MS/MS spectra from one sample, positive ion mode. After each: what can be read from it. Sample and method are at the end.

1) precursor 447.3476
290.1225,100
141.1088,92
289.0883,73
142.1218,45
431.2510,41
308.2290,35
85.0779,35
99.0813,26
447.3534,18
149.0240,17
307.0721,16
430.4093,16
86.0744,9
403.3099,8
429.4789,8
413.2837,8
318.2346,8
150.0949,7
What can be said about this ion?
Best ion formula, uncertain: C28H47O4+. Much of the strong signal is not assigned to this ion. Elutes at 16.2 min.

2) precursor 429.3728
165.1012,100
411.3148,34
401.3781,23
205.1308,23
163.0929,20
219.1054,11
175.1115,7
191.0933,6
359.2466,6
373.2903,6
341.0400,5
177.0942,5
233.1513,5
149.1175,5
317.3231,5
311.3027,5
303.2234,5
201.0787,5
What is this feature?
The ion is C29H49O2+. A better scan would help confirm this. Much of the strong signal is not assigned to this ion. Elutes at 16.3 min.

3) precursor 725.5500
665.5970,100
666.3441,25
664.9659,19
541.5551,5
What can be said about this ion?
Best ion formula, uncertain: C39H77N2NaO6P+. The selected precursor is its M+2 isotope peak. Elutes at 16.4 min.

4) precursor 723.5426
540.4768,100
664.4694,40 (C36H68NNaO6P+ loss of C3H9N)
146.9823,12 (C2H5NaO4P+)
723.5447,4 (C39H77N2NaO6P+ precursor)
Which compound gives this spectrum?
Tentatively the lipid SM 34:2;O2 (C39H77N2O6P, [M+Na]+). Confidence 0.55. Elutes at 16.4 min.

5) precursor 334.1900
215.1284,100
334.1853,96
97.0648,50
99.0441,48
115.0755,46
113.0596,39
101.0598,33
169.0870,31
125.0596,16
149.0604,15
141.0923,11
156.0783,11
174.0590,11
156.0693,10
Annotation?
Low-mass fragments fit 115.0755 C6H11O2+, 101.0598 C5H9O2+, 99.0441 C5H7O2+, 97.0648 C6H9O+. Elutes at 16.6 min.

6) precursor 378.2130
99.0439,100 (C5H7O2+)
97.0646,62 (C6H9O+)
113.0599,44 (C6H9O2+)
123.0802,41 (C8H11O+)
141.0906,35 (C8H13O2+)
115.0757,33 (C6H11O2+)
142.0993,29
131.0700,28 (C6H11O3+)
101.0603,27 (C5H9O2+)
111.0808,22 (C7H11O+)
95.0853,19 (C7H11+)
107.0839,17
109.1017,16 (C8H13+)
360.1821,16
196.2411,15
135.1175,14 (C10H15+)
369.2463,13
246.2107,12
Annotation?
Best ion formula, uncertain: C17H32NO8+. The call may need more than this one scan. Confidence 0.52. Elutes at 16.6 min.

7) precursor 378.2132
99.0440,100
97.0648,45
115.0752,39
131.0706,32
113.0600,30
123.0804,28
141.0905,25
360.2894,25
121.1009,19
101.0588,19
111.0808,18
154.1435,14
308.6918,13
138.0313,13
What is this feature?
Candidate ion formulas, none certain: C17H32NO8+ (77% of fragment height). The first would be C17H28O8 as [M+NH4]+. Under C17H32NO8+: main product ions: 141.0905 C8H13O2+, 131.0706 C6H11O3+, 123.0804 C8H11O+, 121.1009 C9H13+, 115.0752 C6H11O2+, 113.0600 C6H9O2+, 111.0808 C7H11O+, 99.0440 C5H7O2+, 97.0648 C6H9O+. Elutes at 17.0 min.

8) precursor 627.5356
341.3061,100 (C21H41O3+)
627.5361,40 (C41H71O4+ precursor)
95.0855,30 (C7H11+)
119.0857,23 (C9H11+)
203.1800,21 (C15H23+)
91.0542,19 (C7H7+)
133.1015,18 (C10H13+)
109.1013,18 (C8H13+)
105.0700,17 (C8H9+)
93.0699,11 (C7H9+)
123.1171,11 (C9H15+)
395.3168,11 (C24H43O4+)
121.1014,10 (C9H13+)
97.1012,9 (C7H13+)
131.0859,9 (C10H11+)
147.1173,9 (C11H15+)
117.0702,8 (C9H9+)
107.0856,7 (C8H11+)
Identity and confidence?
Best ion formula, uncertain: C41H71O4+. Elutes at 17.0 min.

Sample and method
Organism or sample type: Homo sapiens
Mass spectrometer: LTQ Velos ETD
Preparation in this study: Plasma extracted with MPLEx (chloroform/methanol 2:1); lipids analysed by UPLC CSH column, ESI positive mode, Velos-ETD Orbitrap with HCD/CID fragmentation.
Material: blood plasma
Method: LC-MS/MS lipidomics, positive mode
Project: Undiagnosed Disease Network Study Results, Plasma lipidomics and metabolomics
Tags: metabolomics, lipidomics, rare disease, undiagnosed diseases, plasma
